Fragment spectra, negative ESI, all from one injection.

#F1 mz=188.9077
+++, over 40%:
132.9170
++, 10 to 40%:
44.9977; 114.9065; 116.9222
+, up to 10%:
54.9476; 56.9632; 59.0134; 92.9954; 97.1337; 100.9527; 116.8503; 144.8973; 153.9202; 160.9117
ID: Reads as inorganic or metal-containing ion. Confidence 0.80. RT = 5.3 min Collision energy 35.

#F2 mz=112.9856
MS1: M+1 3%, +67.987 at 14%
+++, over 40%:
44.9977; 68.9953 [CF3- (loss of CO2)]
ID: Likely Trifluoroacetic acid, O=C(O)C(F)(F)F (C2HF3O2, [M-H]-). Confidence 0.81. RT = 5.3 min Collision energy 35.
Chance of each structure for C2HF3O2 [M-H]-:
Trifluoroacetic acid, O=C(O)C(F)(F)F: 0.81
other: 0.19

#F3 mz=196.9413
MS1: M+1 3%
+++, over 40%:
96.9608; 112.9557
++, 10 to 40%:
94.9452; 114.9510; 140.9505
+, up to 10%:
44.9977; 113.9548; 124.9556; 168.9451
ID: Reads as inorganic or metal-containing ion. Confidence 0.80. RT = 5.3 min Collision energy 35.

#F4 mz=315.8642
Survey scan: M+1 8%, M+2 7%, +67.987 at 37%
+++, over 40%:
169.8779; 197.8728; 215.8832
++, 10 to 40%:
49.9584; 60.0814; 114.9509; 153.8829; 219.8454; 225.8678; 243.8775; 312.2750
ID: Reads as inorganic or metal-containing ion. Confidence 0.80. RT = 5.3 min Collision energy 35.

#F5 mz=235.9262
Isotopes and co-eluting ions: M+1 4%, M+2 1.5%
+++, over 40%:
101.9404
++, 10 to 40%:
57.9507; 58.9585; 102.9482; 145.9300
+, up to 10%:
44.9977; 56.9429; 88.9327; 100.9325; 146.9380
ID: Reads as inorganic or metal-containing ion. Confidence 0.80. RT = 5.3 min Collision energy 35.

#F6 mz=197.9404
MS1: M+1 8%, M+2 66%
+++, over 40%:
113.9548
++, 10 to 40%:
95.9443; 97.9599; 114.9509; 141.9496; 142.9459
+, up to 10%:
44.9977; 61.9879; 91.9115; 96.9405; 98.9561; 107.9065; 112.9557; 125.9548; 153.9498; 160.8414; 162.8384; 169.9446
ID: Reads as inorganic or metal-containing ion. Confidence 0.80. RT = 5.3 min Collision energy 35.

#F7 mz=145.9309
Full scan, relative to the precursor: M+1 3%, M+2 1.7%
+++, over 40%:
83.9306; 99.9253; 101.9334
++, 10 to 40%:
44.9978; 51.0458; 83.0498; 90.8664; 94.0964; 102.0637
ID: Reads as inorganic or metal-containing ion. Confidence 0.80. RT = 5.3 min Collision energy 35.

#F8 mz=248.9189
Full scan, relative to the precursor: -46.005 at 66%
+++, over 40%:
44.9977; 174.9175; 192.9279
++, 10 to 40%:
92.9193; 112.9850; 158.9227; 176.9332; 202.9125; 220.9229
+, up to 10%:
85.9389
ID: Reads as inorganic or metal-containing ion. Confidence 0.80. RT = 5.4 min Collision energy 35.

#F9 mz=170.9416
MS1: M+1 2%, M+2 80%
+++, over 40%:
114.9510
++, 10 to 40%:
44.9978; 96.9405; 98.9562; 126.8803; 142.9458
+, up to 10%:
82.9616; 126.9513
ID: Reads as inorganic or metal-containing ion. Confidence 0.80. RT = 5.4 min Collision energy 35.

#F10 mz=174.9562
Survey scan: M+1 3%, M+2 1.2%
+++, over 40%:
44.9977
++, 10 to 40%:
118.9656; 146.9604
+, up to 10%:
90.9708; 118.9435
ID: Reads as inorganic or metal-containing ion. Confidence 0.80. RT = 5.4 min Collision energy 35.

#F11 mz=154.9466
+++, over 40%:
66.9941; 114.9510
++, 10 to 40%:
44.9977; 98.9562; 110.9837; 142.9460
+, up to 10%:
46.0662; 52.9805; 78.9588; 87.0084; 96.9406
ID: Reads as inorganic or metal-containing ion. Confidence 0.80. RT = 5.4 min Collision energy 35.

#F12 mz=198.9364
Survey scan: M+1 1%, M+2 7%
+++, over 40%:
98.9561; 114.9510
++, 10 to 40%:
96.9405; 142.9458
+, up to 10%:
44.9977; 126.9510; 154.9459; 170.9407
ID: Reads as inorganic or metal-containing ion. Confidence 0.80. RT = 5.4 min Collision energy 35.

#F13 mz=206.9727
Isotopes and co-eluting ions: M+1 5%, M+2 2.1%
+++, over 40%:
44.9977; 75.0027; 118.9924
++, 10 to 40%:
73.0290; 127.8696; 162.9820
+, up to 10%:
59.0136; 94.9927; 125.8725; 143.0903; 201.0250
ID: Neutral losses: CO2 to 162.9820. No confident formula. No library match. RT = 5.4 min Collision energy 35.

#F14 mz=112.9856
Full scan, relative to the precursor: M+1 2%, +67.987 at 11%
+++, over 40%:
44.9977; 68.9953 [CF3- (loss of CO2)]
ID: Likely Trifluoroacetic acid, O=C(O)C(F)(F)F (C2HF3O2, [M-H]-). Likely class: Carboxylic acids and derivatives. Confidence 0.81. RT = 5.4 min Collision energy 35.
Chance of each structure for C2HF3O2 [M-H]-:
Trifluoroacetic acid, O=C(O)C(F)(F)F: 0.81
other: 0.19

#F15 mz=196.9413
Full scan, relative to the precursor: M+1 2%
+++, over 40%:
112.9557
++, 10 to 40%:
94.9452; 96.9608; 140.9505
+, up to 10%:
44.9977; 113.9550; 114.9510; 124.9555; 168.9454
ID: Reads as inorganic or metal-containing ion. Confidence 0.80. RT = 5.4 min Collision energy 35.

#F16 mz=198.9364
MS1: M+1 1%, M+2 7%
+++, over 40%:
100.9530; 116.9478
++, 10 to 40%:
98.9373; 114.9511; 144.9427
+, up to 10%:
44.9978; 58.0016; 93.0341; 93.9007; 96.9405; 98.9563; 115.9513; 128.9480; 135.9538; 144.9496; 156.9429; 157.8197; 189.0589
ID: Reads as inorganic or metal-containing ion. Confidence 0.80. RT = 5.4 min Collision energy 35.

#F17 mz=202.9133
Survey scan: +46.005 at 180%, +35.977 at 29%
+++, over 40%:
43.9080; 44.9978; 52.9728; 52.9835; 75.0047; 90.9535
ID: Reads as inorganic or metal-containing ion. Confidence 0.65. RT = 5.4 min Collision energy 35.

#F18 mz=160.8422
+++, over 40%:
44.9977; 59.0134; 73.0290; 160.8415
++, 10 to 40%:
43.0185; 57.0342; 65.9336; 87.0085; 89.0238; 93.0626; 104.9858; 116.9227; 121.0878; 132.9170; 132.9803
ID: No confident formula. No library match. The spectrum may be mixed. RT = 5.4 min Collision energy 35.

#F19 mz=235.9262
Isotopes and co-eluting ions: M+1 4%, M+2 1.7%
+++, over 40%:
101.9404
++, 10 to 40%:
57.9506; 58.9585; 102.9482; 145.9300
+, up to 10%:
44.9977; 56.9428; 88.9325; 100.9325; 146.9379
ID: Reads as inorganic or metal-containing ion. Confidence 0.80. RT = 5.4 min Collision energy 35.

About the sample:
Sample origin: Homo sapiens
Mass spectrometer: Thermo Orbitrap Fusion Lumos Tribrid
Run details: material: bone marrow serum; treatment: CD19 CAR T cell therapy; clinical group: leukemia, long-term responder to CD19 CAR T therapy; method: reversed-phase negative; time: day 28 after CAR T infusion; outcome: Long-term responders
Dataset: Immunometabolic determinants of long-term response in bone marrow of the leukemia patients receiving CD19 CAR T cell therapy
